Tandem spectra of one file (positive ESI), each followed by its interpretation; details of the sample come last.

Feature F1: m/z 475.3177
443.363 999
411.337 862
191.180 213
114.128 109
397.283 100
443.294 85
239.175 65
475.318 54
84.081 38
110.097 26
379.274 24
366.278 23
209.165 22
The ion is C30H44NaO3+. Another ion of the same compound would help confirm this. Some main peaks are unassigned, so the spectrum may be mixed. RT 440 s.

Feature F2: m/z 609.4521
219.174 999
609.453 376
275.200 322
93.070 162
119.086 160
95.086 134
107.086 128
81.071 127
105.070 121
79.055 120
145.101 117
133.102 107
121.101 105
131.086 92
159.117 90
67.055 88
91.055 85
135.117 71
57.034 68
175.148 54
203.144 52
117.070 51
Tentative composition C39H61O5+. RT 440 s.
Peak formulas, by exact mass: 57.034 = C3H5O+; 67.055 = C5H7+; 79.055 = C6H7+; 81.071 = C6H9+; 91.055 = C7H7+; 93.070 = C7H9+; 95.086 = C7H11+; 105.070 = C8H9+; 107.086 = C8H11+; 117.070 = C9H9+; 119.086 = C9H11+; 121.101 = C9H13+; 131.086 = C10H11+; 133.102 = C10H13+; 135.117 = C10H15+; 145.101 = C11H13+; 159.117 = C12H15+; 175.148 = C13H19+; 203.144 = C14H19O+; 219.174 = C15H23O+; 275.200 = C18H27O2+; 609.453 = precursor

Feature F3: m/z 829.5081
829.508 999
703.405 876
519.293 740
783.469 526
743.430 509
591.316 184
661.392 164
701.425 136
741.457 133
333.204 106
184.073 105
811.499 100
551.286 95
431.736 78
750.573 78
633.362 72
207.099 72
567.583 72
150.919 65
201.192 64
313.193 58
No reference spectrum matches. No confident formula. Neutral losses: H2O to 811.499, C2H6O to 783.469. RT 451 s.

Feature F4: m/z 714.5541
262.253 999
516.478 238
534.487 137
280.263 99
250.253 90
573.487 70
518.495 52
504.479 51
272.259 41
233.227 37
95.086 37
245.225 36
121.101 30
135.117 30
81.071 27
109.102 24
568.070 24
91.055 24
Tentatively the lipid HexCer 34:2;O3 (C40H75NO9, [M+H]+). RT 448 s.
Peak formulas, by exact mass: 250.253 = C17H32N+; 262.253 = C18H32N+; 272.259 = C16H34NO2+; 280.263 = C18H34NO+; 504.479 = C33H62NO2+; 516.478 = C34H62NO2+; 518.495 = C34H64NO2+; 534.487 = C34H64NO3+; 573.487 = C37H65O4+

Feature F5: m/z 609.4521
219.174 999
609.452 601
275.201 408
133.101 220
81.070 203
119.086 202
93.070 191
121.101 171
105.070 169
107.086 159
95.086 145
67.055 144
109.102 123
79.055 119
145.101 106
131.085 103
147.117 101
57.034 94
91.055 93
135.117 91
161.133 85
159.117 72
Tentative composition C39H61O5+. RT 443 s.
Peak formulas, by exact mass: 57.034 = C3H5O+; 67.055 = C5H7+; 79.055 = C6H7+; 81.070 = C6H9+; 91.055 = C7H7+; 93.070 = C7H9+; 95.086 = C7H11+; 105.070 = C8H9+; 107.086 = C8H11+; 109.102 = C8H13+; 119.086 = C9H11+; 121.101 = C9H13+; 131.085 = C10H11+; 133.101 = C10H13+; 135.117 = C10H15+; 145.101 = C11H13+; 147.117 = C11H15+; 159.117 = C12H15+; 161.133 = C12H17+; 219.174 = C15H23O+; 275.201 = C18H27O2+; 609.452 = precursor

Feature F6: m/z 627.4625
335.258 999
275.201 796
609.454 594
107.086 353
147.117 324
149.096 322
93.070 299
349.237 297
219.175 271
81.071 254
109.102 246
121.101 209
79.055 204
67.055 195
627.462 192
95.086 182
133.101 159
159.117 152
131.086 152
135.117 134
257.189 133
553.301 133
Tentative composition C39H63O6+. RT 448 s.
Peak formulas, by exact mass: 67.055 = C5H7+; 79.055 = C6H7+; 81.071 = C6H9+; 93.070 = C7H9+; 95.086 = C7H11+; 107.086 = C8H11+; 109.102 = C8H13+; 121.101 = C9H13+; 131.086 = C10H11+; 133.101 = C10H13+; 135.117 = C10H15+; 147.117 = C11H15+; 149.096 = C10H13O+; 159.117 = C12H15+; 219.175 = C15H23O+; 257.189 = C18H25O+; 275.201 = C18H27O2+; 335.258 = C21H35O3+; 349.237 = C21H33O4+; 609.454 = C39H61O5+ (H2O lost); 627.462 = precursor

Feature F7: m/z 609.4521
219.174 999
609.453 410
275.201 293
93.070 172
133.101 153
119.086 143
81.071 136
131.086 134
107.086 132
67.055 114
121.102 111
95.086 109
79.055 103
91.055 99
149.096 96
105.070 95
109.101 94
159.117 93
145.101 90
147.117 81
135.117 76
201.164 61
Tentative composition C39H61O5+. RT 441 s.
Peak formulas, by exact mass: 67.055 = C5H7+; 79.055 = C6H7+; 81.071 = C6H9+; 91.055 = C7H7+; 93.070 = C7H9+; 95.086 = C7H11+; 105.070 = C8H9+; 107.086 = C8H11+; 109.101 = C8H13+; 119.086 = C9H11+; 121.102 = C9H13+; 131.086 = C10H11+; 133.101 = C10H13+; 135.117 = C10H15+; 145.101 = C11H13+; 147.117 = C11H15+; 149.096 = C10H13O+; 159.117 = C12H15+; 201.164 = C15H21+; 219.174 = C15H23O+; 275.201 = C18H27O2+; 609.453 = precursor

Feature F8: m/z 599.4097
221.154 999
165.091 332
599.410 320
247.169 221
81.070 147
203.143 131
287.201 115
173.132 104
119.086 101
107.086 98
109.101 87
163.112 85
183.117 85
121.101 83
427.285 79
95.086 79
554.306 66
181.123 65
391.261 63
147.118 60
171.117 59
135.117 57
Tentative composition C40H55O4+. RT 446 s.
Peak formulas, by exact mass: 81.070 = C6H9+; 95.086 = C7H11+; 107.086 = C8H11+; 109.101 = C8H13+; 119.086 = C9H11+; 121.101 = C9H13+; 135.117 = C10H15+; 163.112 = C11H15O+; 165.091 = C10H13O2+; 171.117 = C13H15+; 173.132 = C13H17+; 181.123 = C11H17O2+; 183.117 = C14H15+; 203.143 = C14H19O+; 221.154 = C14H21O2+; 247.169 = C16H23O2+; 287.201 = C19H27O2+; 427.285 = C27H39O4+; 599.410 = precursor

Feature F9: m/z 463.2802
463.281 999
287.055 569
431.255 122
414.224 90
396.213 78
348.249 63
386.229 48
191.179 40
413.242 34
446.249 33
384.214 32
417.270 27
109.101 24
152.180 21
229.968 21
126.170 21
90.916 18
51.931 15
Tentative composition C25H39N2O6+. This scan alone may not settle the call. RT 442 s.

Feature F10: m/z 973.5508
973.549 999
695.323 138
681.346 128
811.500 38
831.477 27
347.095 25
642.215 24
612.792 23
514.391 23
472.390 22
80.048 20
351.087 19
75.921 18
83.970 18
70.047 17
Tentative composition C51H82NaO16+. RT 443 s.
Peak formulas, by exact mass: 347.095 = C12H20NaO10+; 351.087 = C20H15O6+; 695.323 = C33H52NaO14+; 831.477 = C42H71O16+; 973.549 = precursor

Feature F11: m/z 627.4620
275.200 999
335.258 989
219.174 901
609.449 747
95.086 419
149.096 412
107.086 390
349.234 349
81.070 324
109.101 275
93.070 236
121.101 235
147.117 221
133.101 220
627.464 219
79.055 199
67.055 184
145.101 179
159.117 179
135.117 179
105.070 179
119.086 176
Tentative composition C39H63O6+. RT 446 s.
Peak formulas, by exact mass: 67.055 = C5H7+; 79.055 = C6H7+; 81.070 = C6H9+; 93.070 = C7H9+; 95.086 = C7H11+; 105.070 = C8H9+; 107.086 = C8H11+; 109.101 = C8H13+; 119.086 = C9H11+; 121.101 = C9H13+; 133.101 = C10H13+; 135.117 = C10H15+; 145.101 = C11H13+; 147.117 = C11H15+; 149.096 = C10H13O+; 159.117 = C12H15+; 219.174 = C15H23O+; 275.200 = C18H27O2+; 335.258 = C21H35O3+; 627.464 = precursor

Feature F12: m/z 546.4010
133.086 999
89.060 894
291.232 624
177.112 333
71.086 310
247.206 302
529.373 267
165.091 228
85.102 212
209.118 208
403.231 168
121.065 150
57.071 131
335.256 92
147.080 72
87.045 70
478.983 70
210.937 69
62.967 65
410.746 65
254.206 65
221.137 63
Tentatively CCCCCCCCCc1ccc(OCCOCCOCCOCCOCCOCCOCCO)cc1 or a related isomer (C29H52O8, [M+NH4]+). Likely class: Benzene and substituted derivatives. RT 440 s.
Peak formulas, by exact mass: 57.071 = C4H9+; 71.086 = C5H11+; 85.102 = C6H13+; 87.045 = C4H7O2+; 121.065 = C8H9O+; 147.080 = C10H11O+; 165.091 = C10H13O2+; 209.118 = C12H17O3+; 247.206 = C17H27O+; 291.232 = C19H31O2+; 529.373 = C29H53O8+ (NH3 lost)
Chance of each structure for C29H52O8 [M+NH4]+: CCCCCCCCCc1ccc(OCCOCCOCCOCCOCCOCCOCCO)cc1 (22%); CCCCCCC(C)(C)c1ccc(OCCOCCOCCOCCOCCOCCOCCO)cc1 (18%); other (60%)

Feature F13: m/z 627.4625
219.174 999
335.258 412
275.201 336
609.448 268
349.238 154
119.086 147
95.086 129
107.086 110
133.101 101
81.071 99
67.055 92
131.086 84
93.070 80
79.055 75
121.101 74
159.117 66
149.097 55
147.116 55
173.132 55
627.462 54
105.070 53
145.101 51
Tentative composition C39H63O6+. RT 442 s.
Peak formulas, by exact mass: 67.055 = C5H7+; 79.055 = C6H7+; 81.071 = C6H9+; 93.070 = C7H9+; 95.086 = C7H11+; 105.070 = C8H9+; 107.086 = C8H11+; 119.086 = C9H11+; 121.101 = C9H13+; 131.086 = C10H11+; 133.101 = C10H13+; 145.101 = C11H13+; 147.116 = C11H15+; 149.097 = C10H13O+; 159.117 = C12H15+; 173.132 = C13H17+; 219.174 = C15H23O+; 275.201 = C18H27O2+; 335.258 = C21H35O3+; 349.238 = C21H33O4+; 627.462 = precursor

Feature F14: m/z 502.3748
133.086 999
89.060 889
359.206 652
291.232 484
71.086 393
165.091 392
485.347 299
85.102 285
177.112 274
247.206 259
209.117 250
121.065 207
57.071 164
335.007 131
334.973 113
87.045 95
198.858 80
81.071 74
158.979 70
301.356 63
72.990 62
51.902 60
Tentatively CCCCCCCCCc1ccc(OCCOCCOCCOCCOCCOCCO)cc1 or a related isomer (C27H48O7, [M+NH4]+). Likely class: Benzene and substituted derivatives. RT 444 s.
Peak formulas, by exact mass: 57.071 = C4H9+; 71.086 = C5H11+; 81.071 = C6H9+; 85.102 = C6H13+; 87.045 = C4H7O2+; 121.065 = C8H9O+; 165.091 = C10H13O2+; 209.117 = C12H17O3+; 247.206 = C17H27O+; 359.206 = C18H31O7+; 485.347 = C27H49O7+ (NH3 lost)
Chance of each structure for C27H48O7 [M+NH4]+: CCCCCCC(C)(C)c1ccc(OCCOCCOCCOCCOCCOCCO)cc1 (21%); CCCCCCCCCc1ccc(OCCOCCOCCOCCOCCOCCO)cc1 (14%); other (65%)

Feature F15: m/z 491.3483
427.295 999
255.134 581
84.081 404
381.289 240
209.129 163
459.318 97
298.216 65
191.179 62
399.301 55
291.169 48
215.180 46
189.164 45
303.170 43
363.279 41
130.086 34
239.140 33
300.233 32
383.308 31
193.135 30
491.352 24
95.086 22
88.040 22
Tentative composition C28H47N2O5+. RT 440 s.
Peak formulas, by exact mass: 84.081 = C5H10N+; 189.164 = C14H21+; 191.179 = C14H23+; 209.129 = C11H17N2O2+; 215.180 = C16H23+; 255.134 = C12H19N2O4+; 291.169 = C16H23N2O3+; 298.216 = C20H28NO+; 303.170 = C17H23N2O3+; 363.279 = C25H35N2+; 381.289 = C25H37N2O+; 399.301 = C25H39N2O2+ (C3H8O3 lost); 427.295 = C26H39N2O3+ (C2H8O2 lost); 491.352 = precursor

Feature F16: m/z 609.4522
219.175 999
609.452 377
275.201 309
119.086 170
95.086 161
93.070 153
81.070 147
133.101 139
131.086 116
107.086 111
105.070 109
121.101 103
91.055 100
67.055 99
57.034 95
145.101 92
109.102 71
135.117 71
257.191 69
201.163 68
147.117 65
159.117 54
Tentative composition C39H61O5+. RT 442 s.
Peak formulas, by exact mass: 57.034 = C3H5O+; 67.055 = C5H7+; 81.070 = C6H9+; 91.055 = C7H7+; 93.070 = C7H9+; 95.086 = C7H11+; 105.070 = C8H9+; 107.086 = C8H11+; 109.102 = C8H13+; 119.086 = C9H11+; 121.101 = C9H13+; 131.086 = C10H11+; 133.101 = C10H13+; 135.117 = C10H15+; 145.101 = C11H13+; 147.117 = C11H15+; 159.117 = C12H15+; 201.163 = C15H21+; 219.175 = C15H23O+; 257.191 = C18H25O+; 275.201 = C18H27O2+; 609.452 = precursor

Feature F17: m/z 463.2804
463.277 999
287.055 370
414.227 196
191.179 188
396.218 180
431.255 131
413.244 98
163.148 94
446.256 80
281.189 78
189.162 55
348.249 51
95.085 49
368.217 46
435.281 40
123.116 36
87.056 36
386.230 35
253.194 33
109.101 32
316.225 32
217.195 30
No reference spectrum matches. No confident formula. Neutral losses: NH3 to 446.256, CH4O to 431.255. Small ions: 163.148 C12H19+, 123.116 C9H15+, 109.101 C8H13+, 95.085 C7H11+, 87.056 C3H7N2O+. RT 441 s.

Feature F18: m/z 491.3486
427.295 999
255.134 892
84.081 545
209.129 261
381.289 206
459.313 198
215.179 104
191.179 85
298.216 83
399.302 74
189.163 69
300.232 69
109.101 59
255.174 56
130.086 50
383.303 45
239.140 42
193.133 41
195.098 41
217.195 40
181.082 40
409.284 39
Tentative composition C28H47N2O5+. RT 441 s.
Peak formulas, by exact mass: 84.081 = C5H10N+; 109.101 = C8H13+; 130.086 = C6H12NO2+; 181.082 = C5H13N2O5+; 189.163 = C14H21+; 191.179 = C14H23+; 193.133 = C11H17N2O+; 195.098 = C6H15N2O5+; 209.129 = C11H17N2O2+; 215.179 = C16H23+; 217.195 = C16H25+; 239.140 = C12H19N2O3+; 255.134 = C12H19N2O4+; 255.174 = C18H23O+; 298.216 = C20H28NO+; 300.232 = C20H30NO+; 381.289 = C25H37N2O+; 399.302 = C25H39N2O2+ (C3H8O3 lost); 427.295 = C26H39N2O3+ (C2H8O2 lost)

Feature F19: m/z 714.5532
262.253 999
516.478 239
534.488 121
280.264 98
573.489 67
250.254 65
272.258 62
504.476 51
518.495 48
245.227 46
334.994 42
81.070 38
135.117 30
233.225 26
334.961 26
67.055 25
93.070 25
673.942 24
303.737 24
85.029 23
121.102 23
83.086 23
Tentatively the lipid HexCer 34:2;O3 (C40H75NO9, [M+H]+). RT 445 s.
Peak formulas, by exact mass: 245.227 = C18H29+; 250.254 = C17H32N+; 262.253 = C18H32N+; 272.258 = C16H34NO2+; 280.264 = C18H34NO+; 504.476 = C33H62NO2+; 516.478 = C34H62NO2+; 518.495 = C34H64NO2+; 534.488 = C34H64NO3+; 573.489 = C37H65O4+

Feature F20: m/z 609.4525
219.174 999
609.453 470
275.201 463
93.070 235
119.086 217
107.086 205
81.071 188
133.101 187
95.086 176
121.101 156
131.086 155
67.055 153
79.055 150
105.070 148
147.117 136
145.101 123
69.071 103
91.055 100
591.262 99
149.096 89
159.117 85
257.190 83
Tentative composition C39H61O5+. RT 444 s.
Peak formulas, by exact mass: 67.055 = C5H7+; 69.071 = C5H9+; 79.055 = C6H7+; 81.071 = C6H9+; 91.055 = C7H7+; 93.070 = C7H9+; 95.086 = C7H11+; 105.070 = C8H9+; 107.086 = C8H11+; 119.086 = C9H11+; 121.101 = C9H13+; 131.086 = C10H11+; 133.101 = C10H13+; 145.101 = C11H13+; 147.117 = C11H15+; 149.096 = C10H13O+; 159.117 = C12H15+; 219.174 = C15H23O+; 257.190 = C18H25O+; 275.201 = C18H27O2+; 609.453 = precursor

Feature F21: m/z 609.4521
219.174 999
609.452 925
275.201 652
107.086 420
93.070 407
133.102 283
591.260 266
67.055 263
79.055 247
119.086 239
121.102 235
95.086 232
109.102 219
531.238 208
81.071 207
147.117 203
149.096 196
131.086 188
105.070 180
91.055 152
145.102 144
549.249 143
Tentative composition C39H61O5+. RT 446 s.
Peak formulas, by exact mass: 67.055 = C5H7+; 79.055 = C6H7+; 81.071 = C6H9+; 91.055 = C7H7+; 93.070 = C7H9+; 95.086 = C7H11+; 105.070 = C8H9+; 107.086 = C8H11+; 109.102 = C8H13+; 119.086 = C9H11+; 121.102 = C9H13+; 131.086 = C10H11+; 133.102 = C10H13+; 145.102 = C11H13+; 147.117 = C11H15+; 149.096 = C10H13O+; 219.174 = C15H23O+; 275.201 = C18H27O2+; 609.452 = precursor

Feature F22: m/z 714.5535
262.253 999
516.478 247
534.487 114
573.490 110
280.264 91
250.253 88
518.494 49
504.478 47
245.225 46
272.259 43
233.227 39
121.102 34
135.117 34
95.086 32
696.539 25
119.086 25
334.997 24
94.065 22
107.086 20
Tentatively the lipid HexCer 34:2;O3 (C40H75NO9, [M+H]+). RT 451 s.
Peak formulas, by exact mass: 245.225 = C18H29+; 250.253 = C17H32N+; 262.253 = C18H32N+; 272.259 = C16H34NO2+; 280.264 = C18H34NO+; 504.478 = C33H62NO2+; 516.478 = C34H62NO2+; 518.494 = C34H64NO2+; 534.487 = C34H64NO3+; 573.490 = C37H65O4+

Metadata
Species: Elettaria cardamomum
MS platform: Orbitrap Fusion
Material: leaf
Setting: botanical garden, adult live plants
Study: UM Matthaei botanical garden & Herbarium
